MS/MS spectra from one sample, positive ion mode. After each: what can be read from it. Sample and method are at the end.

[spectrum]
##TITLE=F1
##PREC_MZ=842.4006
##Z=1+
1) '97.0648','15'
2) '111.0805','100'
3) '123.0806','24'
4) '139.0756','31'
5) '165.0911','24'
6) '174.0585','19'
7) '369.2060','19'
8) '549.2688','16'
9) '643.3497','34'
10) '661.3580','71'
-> Fragments with one fitting formula: 123.0806 C8H11O+, 111.0805 C7H11O+, 97.0648 C6H9O+. RT 2.7 min.

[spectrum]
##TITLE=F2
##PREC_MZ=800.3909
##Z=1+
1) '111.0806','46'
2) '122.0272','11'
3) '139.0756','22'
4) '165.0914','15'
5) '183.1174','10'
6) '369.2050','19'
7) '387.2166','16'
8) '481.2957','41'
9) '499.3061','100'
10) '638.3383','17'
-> Ion C39H62NO14S+, likely [M+H]+ of C39H61NO14S; structure open. Class: Steroids and steroid derivatives. Estimated probability 0.76. RT 2.7 min.
Chance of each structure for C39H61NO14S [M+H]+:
CC1(C)C(=O)C(OC2OC(CO)C(O)C(O)C2O)CC2C1=CCC1C2(C)C(=O)CC2(C)C(C(C)(O)C(=O)CC(SCC(N)C(=O)O)C(C)(C)O)C(O)CC12C (in silico) (14%)
none of these (86%)
Peak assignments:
111.0806 = C7H11O+
122.0272 = C3H8NO2S+
139.0756 = C8H11O2+
165.0914 = C10H13O2+
183.1174 = C14H15+
369.2050 = C23H29O4+
387.2166 = C23H31O5+
481.2957 = C30H41O5+
499.3061 = C30H43O6+

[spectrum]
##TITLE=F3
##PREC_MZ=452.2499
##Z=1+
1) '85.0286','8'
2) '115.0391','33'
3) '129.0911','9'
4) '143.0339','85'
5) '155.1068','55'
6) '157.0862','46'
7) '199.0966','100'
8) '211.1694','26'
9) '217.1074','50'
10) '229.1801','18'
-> Ion C20H38NO10+, likely [M+NH4]+ of C20H34O10; structure open. Estimated probability 0.89. RT 2.8 min.
Peak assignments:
85.0286 = C4H5O2+
115.0391 = C5H7O3+
129.0911 = C7H13O2+
143.0339 = C6H7O4+
155.1068 = C9H15O2+
157.0862 = C8H13O3+
199.0966 = C10H15O4+
211.1694 = C13H23O2+
217.1074 = C10H17O5+
229.1801 = C13H25O3+

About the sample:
Sample origin: Cucumis melo
Instrument: Q Exactive
This injection: treatment: Bacillus FZB42; material: root
Data set: bacterized plants
Keywords: Bacterized plants
MassIVE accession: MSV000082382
